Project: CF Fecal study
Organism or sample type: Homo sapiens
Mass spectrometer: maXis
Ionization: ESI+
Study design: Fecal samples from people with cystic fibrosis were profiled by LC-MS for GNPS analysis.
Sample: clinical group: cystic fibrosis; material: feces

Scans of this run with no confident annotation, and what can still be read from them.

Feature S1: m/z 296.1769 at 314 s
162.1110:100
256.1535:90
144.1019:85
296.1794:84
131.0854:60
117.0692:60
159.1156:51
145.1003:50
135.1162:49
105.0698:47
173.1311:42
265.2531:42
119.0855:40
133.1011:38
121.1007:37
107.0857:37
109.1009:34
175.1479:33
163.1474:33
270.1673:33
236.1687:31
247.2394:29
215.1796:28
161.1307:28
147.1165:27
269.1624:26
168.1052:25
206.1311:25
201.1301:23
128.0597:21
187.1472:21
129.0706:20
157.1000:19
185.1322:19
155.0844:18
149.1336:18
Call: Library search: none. No confident formula. By mass alone: 163.1474 C12H19+, 147.1165 C11H15+, 145.1003 C11H13+, 135.1162 C10H15+, 133.1011 C10H13+, 131.0854 C10H11+, 121.1007 C9H13+, 119.0855 C9H11+, 117.0692 C9H9+, 109.1009 C8H13+, 107.0857 C8H11+, 105.0698 C8H9+.

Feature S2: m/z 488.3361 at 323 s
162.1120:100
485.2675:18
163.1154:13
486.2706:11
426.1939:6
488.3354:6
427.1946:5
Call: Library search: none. Tentative formulas, best first: C29H46NO5+ 0.55. If right, neutral C29H45NO5, [M+H]+.

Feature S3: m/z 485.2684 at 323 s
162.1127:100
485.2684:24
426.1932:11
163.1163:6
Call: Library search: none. No confident formula. Neutral losses: C3H9N to 426.1932. By mass alone: 162.1127 C7H16NO3+.

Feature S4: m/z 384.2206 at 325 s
384.2203:100 "C20H34NO4S+ precursor"
189.1632:51 "C14H21+ (C6H13NO4S lost)"
133.1004:26 "C10H13+"
132.0109:26 "C4H6NO2S+"
231.1745:26 "C16H23O+ (C4H11NO3S lost)"
105.0698:26 "C8H9+"
119.0849:20 "C9H11+"
203.1794:18 "C15H23+ (C5H11NO4S lost)"
310.1854:15
187.1460:14
263.2008:13 "C17H27O2+ (C3H7NO2S lost)"
338.2118:13
122.0270:12 "C3H8NO2S+"
190.1663:11
147.0803:11 "C10H11O+"
147.1160:11 "C11H15+"
339.2142:10
91.0552:9
161.1324:8 "C12H17+"
232.1783:8
157.1007:7 "C12H13+"
206.0462:7
264.1730:6 "C19H22N+ (CH12O4S lost)"
213.1602:6
160.0415:6 "C6H10NO2S+"
165.1276:6 "C11H17O+"
121.0987:6
134.1055:6
145.0999:5
161.0962:5 "C11H13O+"
163.1499:5
131.0853:5 "C10H11+"
93.0710:5
143.0863:5
175.1477:5 "C13H19+"
148.0868:5
Call: Ion formula probably C20H34NO4S+.

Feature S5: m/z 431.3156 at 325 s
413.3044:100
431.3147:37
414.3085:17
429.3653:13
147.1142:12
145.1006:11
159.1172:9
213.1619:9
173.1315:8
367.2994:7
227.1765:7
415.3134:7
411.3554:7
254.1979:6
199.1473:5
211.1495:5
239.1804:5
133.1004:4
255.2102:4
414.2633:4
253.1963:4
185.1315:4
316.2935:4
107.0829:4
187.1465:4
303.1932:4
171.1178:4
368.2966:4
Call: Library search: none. Tentative formulas, best first: C27H43O4+ 0.95. If C27H43O4+: fragments: 413.3044 C27H41O3+, 367.2994 C26H39O+, 255.2102 C19H27+, 239.1804 C18H23+, 199.1473 C15H19+, 185.1315 C14H17+, 173.1315 C13H17+, 159.1172 C12H15+, 145.1006 C11H13+, 133.1004 C10H13+. Neutral losses: H2O to 413.3044.

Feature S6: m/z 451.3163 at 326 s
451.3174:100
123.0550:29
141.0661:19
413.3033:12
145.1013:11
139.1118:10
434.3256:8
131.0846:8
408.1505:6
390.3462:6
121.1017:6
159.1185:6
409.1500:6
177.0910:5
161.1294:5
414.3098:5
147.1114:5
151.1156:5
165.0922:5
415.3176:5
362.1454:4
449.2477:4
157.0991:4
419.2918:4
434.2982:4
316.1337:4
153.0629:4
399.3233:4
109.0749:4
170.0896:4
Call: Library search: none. No confident formula. By mass alone: 145.1013 C11H13+, 139.1118 C9H15O+, 131.0846 C10H11+, 121.1017 C9H13+, 109.0749 C6H9N2+.

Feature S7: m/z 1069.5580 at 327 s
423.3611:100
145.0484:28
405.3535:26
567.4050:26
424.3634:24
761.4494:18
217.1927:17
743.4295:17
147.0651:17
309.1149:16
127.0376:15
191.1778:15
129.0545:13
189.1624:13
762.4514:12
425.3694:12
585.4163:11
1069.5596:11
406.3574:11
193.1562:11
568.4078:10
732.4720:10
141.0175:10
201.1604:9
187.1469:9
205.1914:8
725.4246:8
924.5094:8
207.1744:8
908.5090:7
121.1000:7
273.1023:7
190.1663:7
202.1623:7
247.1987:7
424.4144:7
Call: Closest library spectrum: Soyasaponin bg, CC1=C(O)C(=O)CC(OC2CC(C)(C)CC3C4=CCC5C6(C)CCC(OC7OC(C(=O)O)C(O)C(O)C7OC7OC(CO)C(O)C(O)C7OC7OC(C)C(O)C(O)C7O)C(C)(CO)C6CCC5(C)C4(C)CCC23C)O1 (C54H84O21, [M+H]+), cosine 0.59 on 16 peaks; too weak to name it. No confident formula. By mass alone: 129.0545 C6H9O3+.

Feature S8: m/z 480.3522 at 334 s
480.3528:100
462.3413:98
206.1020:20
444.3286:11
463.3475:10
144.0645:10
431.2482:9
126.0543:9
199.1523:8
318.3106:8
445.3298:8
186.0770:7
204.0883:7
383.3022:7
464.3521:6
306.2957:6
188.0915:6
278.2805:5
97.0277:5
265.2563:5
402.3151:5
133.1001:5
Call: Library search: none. No confident formula. Neutral losses: H2O to 462.3413, 2 H2O to 444.3286. By mass alone: 144.0645 C6H10NO3+, 133.1001 C10H13+.

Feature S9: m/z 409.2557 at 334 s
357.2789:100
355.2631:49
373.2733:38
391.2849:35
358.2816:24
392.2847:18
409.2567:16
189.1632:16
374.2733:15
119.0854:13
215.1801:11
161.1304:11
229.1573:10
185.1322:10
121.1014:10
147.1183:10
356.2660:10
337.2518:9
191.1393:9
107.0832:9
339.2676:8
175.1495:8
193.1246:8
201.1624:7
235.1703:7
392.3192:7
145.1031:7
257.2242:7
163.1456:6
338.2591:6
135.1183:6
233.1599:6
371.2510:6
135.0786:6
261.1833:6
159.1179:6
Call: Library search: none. No confident formula. By mass alone: 121.1014 C9H13+, 119.0854 C9H11+.

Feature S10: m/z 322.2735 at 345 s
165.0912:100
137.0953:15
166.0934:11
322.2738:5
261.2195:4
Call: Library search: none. Tentative formulas, best first: C20H36NO2+ 0.73. If right, neutral C20H35NO2, [M+H]+. If C20H36NO2+: assigned ions: 261.2195 C18H29O+, 165.0912 C10H13O2+, 137.0953 C9H13O+.

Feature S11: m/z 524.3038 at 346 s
151.0752:100 "C9H11O2+"
403.2832:78 "C25H39O4+ (C3H7NO2S lost)"
404.2859:27
205.1210:26 "C13H17O2+"
522.3174:19
191.1060:15 "C12H15O2+"
177.0899:15 "C11H13O2+"
524.3011:14 "C28H46NO6S+ precursor"
215.1393:9
265.2166:8 "C17H29O2+"
152.0783:8
385.2694:7
386.2785:6
147.1156:6 "C11H15+"
163.0788:6 "C7H15O2S+"
506.3332:5
219.1339:5
119.0866:5
367.2647:5 "C22H39O2S+ (C6H7NO4 lost)"
162.1088:5
488.3141:5
Call: Ion formula probably C28H46NO6S+.

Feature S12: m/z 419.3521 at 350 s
383.3301:100 "C27H43O+ (2 H2O lost)"
401.3406:58 "C27H45O2+ (H2O lost)"
384.3335:33
402.3416:21
201.1631:18 "C15H21+"
147.1167:16 "C11H15+"
283.2416:15
365.3158:15
366.3220:15
109.1013:14 "C8H13+"
175.1461:13
121.1024:12
123.1144:12
189.1631:11 "C14H21+"
133.1001:11 "C10H13+"
173.1337:11
255.2107:11
135.1156:10 "C10H15+"
213.1663:10
215.1779:10 "C16H23+"
161.1316:9 "C12H17+"
163.1486:9 "C12H19+"
159.1151:8
227.1781:8 "C17H23+ (C10H24O3 lost)"
297.2556:8
107.0849:7 "C8H11+"
119.0848:7 "C9H11+"
419.3510:7 "C27H47O3+ precursor"
149.1314:7 "C11H17+"
257.2239:7
403.3449:6
254.2031:6
273.2193:6 "C19H29O+ (C8H18O2 lost)"
187.1508:6
145.1006:5 "C11H13+"
269.2322:5
Call: Ion formula probably C27H47O3+. A better scan would help confirm this.

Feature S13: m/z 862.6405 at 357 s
369.2788:100 "C25H37O2+"
387.2893:66 "C25H39O3+"
440.3375:40 "C25H46NO5+"
370.2814:31
388.2928:17
445.2938:14 "C27H41O5+"
845.6143:13 "C50H85O10+ (NH3 lost)"
405.2990:10 "C25H41O4+"
441.3403:9
337.2514:8 "C24H33O+"
846.6181:7
389.2941:6
423.3120:5
319.2429:4 "C24H31+"
Call: [2M+NH4]+ of C25H42O5; probably Cholic Acid, Methyl Ester, COC(=O)CCC(C)C1CCC2C3C(O)CC4CC(O)CCC4(C)C3CC(O)C12C or a near isomer. Class: Steroids and steroid derivatives. This ion alone may not settle the call.

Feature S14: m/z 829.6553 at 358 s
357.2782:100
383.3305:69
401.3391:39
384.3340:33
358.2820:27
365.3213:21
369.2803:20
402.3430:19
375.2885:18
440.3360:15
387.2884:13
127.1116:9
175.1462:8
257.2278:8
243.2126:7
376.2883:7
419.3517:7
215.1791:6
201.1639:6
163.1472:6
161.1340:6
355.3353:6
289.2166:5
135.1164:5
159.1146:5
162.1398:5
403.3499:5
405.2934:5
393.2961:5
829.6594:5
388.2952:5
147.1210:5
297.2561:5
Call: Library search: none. No confident formula. By mass alone: 163.1472 C12H19+, 135.1164 C10H15+.

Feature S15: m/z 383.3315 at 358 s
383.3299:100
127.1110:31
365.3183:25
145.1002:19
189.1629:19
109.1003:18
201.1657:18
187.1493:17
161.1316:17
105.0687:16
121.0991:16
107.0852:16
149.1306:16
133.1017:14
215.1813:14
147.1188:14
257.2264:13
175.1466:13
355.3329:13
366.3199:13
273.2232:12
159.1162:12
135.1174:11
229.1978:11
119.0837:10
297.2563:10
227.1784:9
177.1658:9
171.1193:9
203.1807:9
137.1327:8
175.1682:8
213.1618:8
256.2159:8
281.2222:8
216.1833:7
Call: Composition C27H43O+; not identified further.
